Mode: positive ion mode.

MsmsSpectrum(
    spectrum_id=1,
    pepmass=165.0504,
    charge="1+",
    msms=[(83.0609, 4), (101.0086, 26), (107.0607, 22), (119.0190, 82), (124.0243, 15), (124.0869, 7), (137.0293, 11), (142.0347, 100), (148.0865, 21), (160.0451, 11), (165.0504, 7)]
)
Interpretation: Likely magnesium adduct ion: MgC6H9N2O2+. RT 136 s.

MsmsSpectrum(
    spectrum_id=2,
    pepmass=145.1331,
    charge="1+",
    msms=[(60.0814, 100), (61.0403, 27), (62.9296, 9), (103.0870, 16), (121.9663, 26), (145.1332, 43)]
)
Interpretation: Tentatively 1,3-Dipropan-2-ylurea, CC(C)NC(=O)NC(C)C or a related isomer (C7H16N2O, [M+H]+). Class: Organic carbonic acids and derivatives. RT 156 s.
Assigned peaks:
- 145.1332: C7H17N2O+ precursor
- 103.0870: C4H11N2O+
- 60.0814: C3H10N+
Ranked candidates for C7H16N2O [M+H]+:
- 1,3-Dipropan-2-ylurea, CC(C)NC(=O)NC(C)C, p=40%
- not listed, p=60%

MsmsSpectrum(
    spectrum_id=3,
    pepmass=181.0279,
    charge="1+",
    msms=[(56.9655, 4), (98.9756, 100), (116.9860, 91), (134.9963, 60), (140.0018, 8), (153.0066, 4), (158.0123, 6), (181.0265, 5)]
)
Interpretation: Reads as inorganic or metal-containing ion. RT 146 s.

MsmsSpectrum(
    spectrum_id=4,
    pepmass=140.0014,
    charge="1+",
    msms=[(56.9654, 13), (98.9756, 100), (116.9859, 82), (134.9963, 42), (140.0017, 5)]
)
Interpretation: Reads as inorganic or metal-containing ion. RT 157 s.

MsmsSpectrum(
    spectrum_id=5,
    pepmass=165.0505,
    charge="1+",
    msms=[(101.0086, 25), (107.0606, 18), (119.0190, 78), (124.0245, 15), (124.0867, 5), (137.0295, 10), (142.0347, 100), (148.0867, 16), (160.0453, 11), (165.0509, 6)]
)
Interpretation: Likely magnesium adduct ion: MgC6H9N2O2+. RT 150 s.

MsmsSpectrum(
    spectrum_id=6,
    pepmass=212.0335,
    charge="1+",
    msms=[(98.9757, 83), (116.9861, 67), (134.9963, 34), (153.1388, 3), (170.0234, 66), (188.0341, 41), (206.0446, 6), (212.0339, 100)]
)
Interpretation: Likely calcium adduct ion: CaC6H10N3O3+. RT 167 s.

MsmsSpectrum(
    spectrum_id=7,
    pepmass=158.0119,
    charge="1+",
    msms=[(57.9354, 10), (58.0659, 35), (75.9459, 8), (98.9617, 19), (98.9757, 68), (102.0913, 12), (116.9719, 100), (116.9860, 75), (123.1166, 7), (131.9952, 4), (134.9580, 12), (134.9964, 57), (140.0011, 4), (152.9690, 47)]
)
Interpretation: Reads as inorganic or metal-containing ion. RT 183 s.

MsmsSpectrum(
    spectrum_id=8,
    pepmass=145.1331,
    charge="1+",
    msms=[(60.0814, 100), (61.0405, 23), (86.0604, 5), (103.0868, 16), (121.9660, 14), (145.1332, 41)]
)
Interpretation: Tentatively 1,3-Dipropan-2-ylurea, CC(C)NC(=O)NC(C)C or a related isomer (C7H16N2O, [M+H]+). Class: Organic carbonic acids and derivatives. RT 196 s.
Assigned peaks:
- 145.1332: C7H17N2O+ precursor
- 103.0868: C4H11N2O+
- 86.0604: C4H8NO+
- 60.0814: C3H10N+
Ranked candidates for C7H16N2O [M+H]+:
- 1,3-Dipropan-2-ylurea, CC(C)NC(=O)NC(C)C, p=40%
- not listed, p=60%

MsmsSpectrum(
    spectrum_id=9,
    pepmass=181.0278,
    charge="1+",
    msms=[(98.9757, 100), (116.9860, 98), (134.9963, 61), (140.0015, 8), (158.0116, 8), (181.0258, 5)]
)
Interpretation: Likely calcium adduct ion: CaC6H9N2O2+. RT 199 s.

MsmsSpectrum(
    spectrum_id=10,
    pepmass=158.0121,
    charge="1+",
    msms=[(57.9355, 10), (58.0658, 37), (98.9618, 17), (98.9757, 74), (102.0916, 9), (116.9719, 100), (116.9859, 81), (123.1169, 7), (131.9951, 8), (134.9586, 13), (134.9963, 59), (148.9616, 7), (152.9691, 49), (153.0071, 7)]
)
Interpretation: Reads as inorganic or metal-containing ion. RT 144 s.

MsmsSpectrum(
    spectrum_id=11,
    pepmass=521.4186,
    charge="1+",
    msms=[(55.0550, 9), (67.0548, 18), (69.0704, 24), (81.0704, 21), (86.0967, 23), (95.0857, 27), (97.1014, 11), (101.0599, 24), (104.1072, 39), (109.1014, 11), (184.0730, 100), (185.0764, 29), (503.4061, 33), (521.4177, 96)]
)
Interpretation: Small ions: 109.1014 C8H13+, 104.1072 C5H14NO+, 101.0599 C5H9O2+, 97.1014 C7H13+, 95.0857 C7H11+, 86.0967 C5H12N+, 81.0704 C6H9+, 69.0704 C5H9+, 67.0548 C5H7+. No confident formula. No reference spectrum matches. RT 151 s.

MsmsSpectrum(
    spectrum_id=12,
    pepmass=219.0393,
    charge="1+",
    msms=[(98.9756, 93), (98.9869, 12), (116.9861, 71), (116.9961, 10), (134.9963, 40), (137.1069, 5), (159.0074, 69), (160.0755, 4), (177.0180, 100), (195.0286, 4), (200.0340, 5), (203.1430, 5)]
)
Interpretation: Likely calcium adduct ion: CaC4H11N4O4+. RT 136 s.

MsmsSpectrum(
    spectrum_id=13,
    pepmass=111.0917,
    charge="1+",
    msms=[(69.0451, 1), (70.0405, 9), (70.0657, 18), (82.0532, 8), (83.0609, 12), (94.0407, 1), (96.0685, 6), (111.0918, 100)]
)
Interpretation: Best ion formula, uncertain: C6H11N2+. RT 147 s.
Assigned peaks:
- 111.0918: C6H11N2+ precursor
- 83.0609: C4H7N2+
- 70.0657: C4H8N+
- 69.0451: C3H5N2+

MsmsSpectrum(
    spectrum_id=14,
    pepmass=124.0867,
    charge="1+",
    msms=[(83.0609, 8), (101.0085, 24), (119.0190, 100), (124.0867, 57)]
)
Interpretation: The ion is C6H10N3+. Possibly formed in the source. Some main peaks are unassigned, so the spectrum may be mixed. RT 136 s.

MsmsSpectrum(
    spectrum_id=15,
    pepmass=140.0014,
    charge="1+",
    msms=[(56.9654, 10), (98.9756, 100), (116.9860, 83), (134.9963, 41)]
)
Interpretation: Reads as inorganic or metal-containing ion. RT 183 s.

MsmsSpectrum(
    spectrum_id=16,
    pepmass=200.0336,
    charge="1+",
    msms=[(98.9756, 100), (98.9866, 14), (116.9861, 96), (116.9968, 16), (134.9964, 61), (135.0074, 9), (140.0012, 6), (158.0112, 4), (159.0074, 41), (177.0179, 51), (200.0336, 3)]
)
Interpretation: Likely calcium adduct ion: CaC5H10N3O3+. RT 140 s.

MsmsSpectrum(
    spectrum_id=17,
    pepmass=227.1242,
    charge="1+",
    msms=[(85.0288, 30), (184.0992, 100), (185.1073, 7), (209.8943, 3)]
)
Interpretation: Best ion formula, uncertain: C8H15N6O2+. The call may need more than this one scan. Some main peaks are unassigned, so the spectrum may be mixed. RT 196 s.

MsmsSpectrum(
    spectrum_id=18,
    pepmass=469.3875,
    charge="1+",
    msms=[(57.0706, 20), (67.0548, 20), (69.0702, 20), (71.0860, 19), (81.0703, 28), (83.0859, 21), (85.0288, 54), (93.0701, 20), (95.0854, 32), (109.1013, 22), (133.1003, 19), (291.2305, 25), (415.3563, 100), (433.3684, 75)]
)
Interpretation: Mass differences fit 2 H2O to 433.3684, 3 H2O to 415.3563. Formula candidates: C28H53O5+, score 0.82. The first would be C28H52O5 as [M+H]+. Assuming C28H53O5+: fragments: 433.3684 C28H49O3+, 415.3563 C28H47O2+, 133.1003 C10H13+, 109.1013 C8H13+, 95.0854 C7H11+, 93.0701 C7H9+, 85.0288 C4H5O2+, 83.0859 C6H11+, 81.0703 C6H9+, 71.0860 C5H11+, 69.0702 C5H9+, 67.0548 C5H7+, 57.0706 C4H9+. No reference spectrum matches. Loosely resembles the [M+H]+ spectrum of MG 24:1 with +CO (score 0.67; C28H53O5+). RT 144 s.

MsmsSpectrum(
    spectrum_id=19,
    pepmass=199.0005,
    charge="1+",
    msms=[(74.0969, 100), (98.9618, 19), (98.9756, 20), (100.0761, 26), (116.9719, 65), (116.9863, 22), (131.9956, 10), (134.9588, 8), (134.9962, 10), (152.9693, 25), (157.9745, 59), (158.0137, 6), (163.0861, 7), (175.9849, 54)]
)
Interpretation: Reads as inorganic or metal-containing ion. RT 193 s.

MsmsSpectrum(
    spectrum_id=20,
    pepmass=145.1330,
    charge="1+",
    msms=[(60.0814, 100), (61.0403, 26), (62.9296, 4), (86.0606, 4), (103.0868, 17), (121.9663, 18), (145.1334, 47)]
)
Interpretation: Tentatively 1,3-Dipropan-2-ylurea, CC(C)NC(=O)NC(C)C or a related isomer (C7H16N2O, [M+H]+). Class: Organic carbonic acids and derivatives. RT 169 s.
Assigned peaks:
- 145.1334: C7H17N2O+ precursor
- 103.0868: C4H11N2O+
- 60.0814: C3H10N+
Ranked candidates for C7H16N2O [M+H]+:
- 1,3-Dipropan-2-ylurea, CC(C)NC(=O)NC(C)C, p=40%
- not listed, p=60%

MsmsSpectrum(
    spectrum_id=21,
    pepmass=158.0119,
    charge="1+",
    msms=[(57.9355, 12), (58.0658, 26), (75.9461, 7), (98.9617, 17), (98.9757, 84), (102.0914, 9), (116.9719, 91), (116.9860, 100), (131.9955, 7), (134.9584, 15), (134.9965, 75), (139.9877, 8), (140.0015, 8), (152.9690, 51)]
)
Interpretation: Reads as inorganic or metal-containing ion. RT 170 s.

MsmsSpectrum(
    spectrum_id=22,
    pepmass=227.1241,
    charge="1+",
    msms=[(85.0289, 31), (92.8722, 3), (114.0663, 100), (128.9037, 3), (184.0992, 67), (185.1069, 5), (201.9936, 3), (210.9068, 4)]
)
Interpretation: Possibly a dimer of the ion at 114.0663. Small ions: 114.0663 C4H8N3O+. No confident formula. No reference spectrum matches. RT 183 s.

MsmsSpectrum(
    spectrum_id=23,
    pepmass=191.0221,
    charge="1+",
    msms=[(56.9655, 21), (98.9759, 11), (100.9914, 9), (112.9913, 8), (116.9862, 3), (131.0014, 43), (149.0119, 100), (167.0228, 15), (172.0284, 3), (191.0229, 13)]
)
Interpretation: Likely calcium adduct ion: CaC5H11O5+. RT 153 s.

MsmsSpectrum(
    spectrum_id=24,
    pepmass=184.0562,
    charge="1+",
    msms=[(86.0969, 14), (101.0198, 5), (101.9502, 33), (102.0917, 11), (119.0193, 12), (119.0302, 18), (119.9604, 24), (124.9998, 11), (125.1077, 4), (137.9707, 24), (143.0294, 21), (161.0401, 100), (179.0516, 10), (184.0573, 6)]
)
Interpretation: No confident formula. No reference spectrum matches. RT 150 s.

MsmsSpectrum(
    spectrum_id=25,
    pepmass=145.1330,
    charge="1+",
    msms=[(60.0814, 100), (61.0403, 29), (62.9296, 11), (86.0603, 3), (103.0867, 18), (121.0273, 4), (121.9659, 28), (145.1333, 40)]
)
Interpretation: Tentatively 1,3-Dipropan-2-ylurea, CC(C)NC(=O)NC(C)C or a related isomer (C7H16N2O, [M+H]+). Class: Organic carbonic acids and derivatives. RT 143 s.
Assigned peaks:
- 145.1333: C7H17N2O+ precursor
- 103.0867: C4H11N2O+
- 60.0814: C3H10N+
Ranked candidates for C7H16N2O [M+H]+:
- 1,3-Dipropan-2-ylurea, CC(C)NC(=O)NC(C)C, p=40%
- not listed, p=60%

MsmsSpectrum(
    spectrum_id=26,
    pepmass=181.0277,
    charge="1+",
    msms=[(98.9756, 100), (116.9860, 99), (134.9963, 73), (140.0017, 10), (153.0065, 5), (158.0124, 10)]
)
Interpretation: Likely calcium adduct ion: CaC6H9N2O2+. RT 186 s.

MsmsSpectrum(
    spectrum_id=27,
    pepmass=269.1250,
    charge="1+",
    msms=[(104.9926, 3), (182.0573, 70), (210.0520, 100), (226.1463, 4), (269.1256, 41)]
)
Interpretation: Likely Hypaphorine, C[N+](C)(C)C(Cc1c[nH]c2ccccc12)C(=O)O (C14H18N2O2, [M+Na]+). This scan alone may not settle the call. RT 180 s.
Assigned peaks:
- 269.1256: C14H18N2NaO2+ precursor
- 210.0520: C11H9NNaO2+
- 182.0573: C10H9NNaO+
Ranked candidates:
- Hypaphorine, C[N+](C)(C)C(Cc1c[nH]c2ccccc12)C(=O)O as [M+Na]+, p=72%
- 3-(1H-indol-3-yl)-2-(propylamino)propanoic acid, CCCNC(Cc1c[nH]c2ccccc12)C(=O)O as [M+Na]+, p=5%
- not listed, p=23%

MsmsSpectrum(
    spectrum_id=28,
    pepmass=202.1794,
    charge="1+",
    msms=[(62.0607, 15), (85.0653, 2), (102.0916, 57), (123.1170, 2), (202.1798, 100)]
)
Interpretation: Tentatively 4-Hydroxy-1-(2-hydroxyethyl)-2,2,6,6-tetramethylpiperidine, CC1(C)CC(O)CC(C)(C)N1CCO or a related isomer (C11H23NO2, [M+H]+). Class: Piperidines. RT 175 s.
Assigned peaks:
- 202.1798: C11H24NO2+ precursor
- 102.0916: C5H12NO+
- 85.0653: C5H9O+
- 62.0607: C2H8NO+
Ranked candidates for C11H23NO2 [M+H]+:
- 4-Hydroxy-1-(2-hydroxyethyl)-2,2,6,6-tetramethylpiperidine, CC1(C)CC(O)CC(C)(C)N1CCO, p=39%
- 1-(2-hydroxyethyl)-2,2,5,6-tetramethylpiperidin-4-ol, CC1C(O)CC(C)(C)N(CCO)C1C, p=4%
- 1-(2-hydroxyethyl)-2,2,5,5-tetramethylpiperidin-4-ol, CC1(C)CN(CCO)C(C)(C)CC1O, p=4%
- not listed, p=53%

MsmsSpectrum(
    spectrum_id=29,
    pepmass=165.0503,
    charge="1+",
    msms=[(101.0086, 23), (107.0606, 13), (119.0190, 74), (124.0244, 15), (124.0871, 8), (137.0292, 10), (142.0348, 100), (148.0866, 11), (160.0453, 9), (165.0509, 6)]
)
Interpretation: Likely magnesium adduct ion: MgC6H9N2O2+. RT 175 s.

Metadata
Sample origin: Homo sapiens
MS platform: Q-Exactive HF
This injection: time: after training; treatment: after mindfulness training
Dataset: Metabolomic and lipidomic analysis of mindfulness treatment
Keywords: Metabolomics, lipidomics, LC-MS, mindfulness meditation
